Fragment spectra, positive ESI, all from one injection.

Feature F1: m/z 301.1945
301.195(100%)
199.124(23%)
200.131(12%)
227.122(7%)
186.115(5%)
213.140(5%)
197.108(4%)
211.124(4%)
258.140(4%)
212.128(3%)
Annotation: Formula candidates: C18H25N2O2+ 0.31. Retention time: 1041 s.

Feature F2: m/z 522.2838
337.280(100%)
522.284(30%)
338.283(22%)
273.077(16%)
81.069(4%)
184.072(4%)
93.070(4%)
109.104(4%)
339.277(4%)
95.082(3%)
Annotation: Ion formula C24H45NO9P+; adduct and structure open. Retention time: 1027 s.

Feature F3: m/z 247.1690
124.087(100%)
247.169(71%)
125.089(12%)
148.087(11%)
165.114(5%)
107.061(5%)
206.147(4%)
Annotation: Tentative composition C12H19N6+. Retention time: 1316 s.
Peaks:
- 107.061 = C6H7N2+
- 124.087 = C6H10N3+
- 148.087 = C8H10N3+ (C4H9N3 lost)
- 165.114 = C8H13N4+ (C4H6N2 lost)
- 247.169 = C12H19N6+ precursor

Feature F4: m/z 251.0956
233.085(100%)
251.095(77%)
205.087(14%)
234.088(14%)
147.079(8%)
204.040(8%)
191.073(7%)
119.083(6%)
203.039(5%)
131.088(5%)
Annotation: Formula candidates: C12H16N2O2P+ 0.23. Neutral losses: H2O to 233.085. Retention time: 1392 s.

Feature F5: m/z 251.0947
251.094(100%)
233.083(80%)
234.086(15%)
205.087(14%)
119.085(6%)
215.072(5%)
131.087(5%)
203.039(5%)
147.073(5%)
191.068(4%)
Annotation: Formula candidates: C12H16N2O2P+ 0.61; C10H19O5S+ 0.27. Top candidate: [M+H]+ of C12H15N2O2P. Neutral losses: H2O to 233.083, CH2O2 to 205.087. Low-mass fragments fit 131.087 C10H11+. Retention time: 1117 s.

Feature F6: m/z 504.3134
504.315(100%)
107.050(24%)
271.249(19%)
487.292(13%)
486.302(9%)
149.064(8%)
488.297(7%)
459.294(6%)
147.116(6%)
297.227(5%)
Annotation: Likely formula C32H41NO4 ([M+H]+, ion C32H42NO4+). This scan alone may not settle the call. Retention time: 1082 s.
Peaks:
- 107.050 = C7H7O+
- 147.116 = C11H15+
- 459.294 = C31H39O3+ (CH3NO lost)
- 486.302 = C32H40NO3+ (H2O lost)
Candidates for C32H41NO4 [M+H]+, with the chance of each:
- C=CC1(C)C=C(C)C2C3C(Oc4ccc(cc4)CC4(O)CC(C(=O)N4)C(=O)C31)C1C(C)CC(C)CC21C 17%
- C=CC1(C)C=C(C)C2C3C(Oc4ccc(cc4)CC4C(=O)NC(O)C4C(=O)C31)C1C(C)CC(C)CC21C 8%
- Phomopsichalasin, CC1=CC2(C)C3C(C)=CC4(C)CC(C)CCC4C3C(=O)C23C(O)=NC(O)(Cc2ccc(O)cc2)C3C1C 4%
- Pyrrospirone H, CC1=CC2(C)CCC34CC(O)(Cc5ccc(cc5)OC5C(C2C3=O)C1C1(C)CC(C)CC(C)C51)NC4=O 3%
- something else 68%

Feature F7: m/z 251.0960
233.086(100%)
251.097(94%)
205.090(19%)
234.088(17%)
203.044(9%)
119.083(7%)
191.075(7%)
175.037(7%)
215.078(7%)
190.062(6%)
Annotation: Formula candidates: C12H16N2O2P+ 0.13. Neutral losses: H2O to 233.086, CH2O2 to 205.090. Retention time: 1197 s.

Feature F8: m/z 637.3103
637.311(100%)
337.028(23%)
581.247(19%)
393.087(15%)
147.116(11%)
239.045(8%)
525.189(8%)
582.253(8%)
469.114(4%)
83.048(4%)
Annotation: Likely formula C33H50O8P2 ([M+H]+, ion C33H51O8P2+). This scan alone may not settle the call. Retention time: 1093 s.
Peaks:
- 83.048 = C5H7O+
- 147.116 = C11H15+
- 393.087 = C15H23O8P2+
- 469.114 = C21H27O8P2+
- 581.247 = C29H43O8P2+ (C4H8 lost)
- 637.311 = C33H51O8P2+ precursor
Candidates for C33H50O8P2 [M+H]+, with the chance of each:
- CC(C)(C)c1ccc(OP2(=O)OCC3(CO2)COP(=O)(Oc2ccc(C(C)(C)C)cc2C(C)(C)C)OC3)c(C(C)(C)C)c1 35%
- something else 65%

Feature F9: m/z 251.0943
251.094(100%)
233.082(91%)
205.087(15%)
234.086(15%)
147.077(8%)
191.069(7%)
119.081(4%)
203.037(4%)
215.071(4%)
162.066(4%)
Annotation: Likely Citrinin, CC1=C2C(=COC(C)C2C)C(=O)C(C(=O)O)=C1O or a close isomer (C13H14O5, [M+H]+). Retention time: 1056 s.
Peaks:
- 191.069 = C11H11O3+ (C2H4O2 lost)
- 205.087 = C12H13O3+ (CH2O2 lost)
- 215.071 = C13H11O3+ (2 H2O lost)
- 233.082 = C13H13O4+ (H2O lost)
- 251.094 = C13H15O5+ precursor
Candidates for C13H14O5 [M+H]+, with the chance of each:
- Citrinin, CC1=C2C(=COC(C)C2C)C(=O)C(C(=O)O)=C1O 49%
- something else 51%

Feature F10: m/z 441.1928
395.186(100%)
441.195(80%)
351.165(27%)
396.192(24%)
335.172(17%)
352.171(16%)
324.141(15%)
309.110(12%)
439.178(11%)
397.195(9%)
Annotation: Formula candidates: C26H25N4O3+ 0.18. Neutral losses: CH2O2 to 395.186. Retention time: 1035 s.

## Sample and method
Listed for the study as a whole: Eurotium cristatum, Cladosporium tenuissimum, Penicillium sp., Penicillium oxalicum
Treatment: EGCG bioconversion by fungus
Medium: tea-based medium
Dataset: 15 fungal isolates bioconversion EGCG
Tags: flavan-3-ol B-ring fission analogues, Fuzhuan brick tea, dark teas, solid-state fermentation system, fungi, inclusion complexation
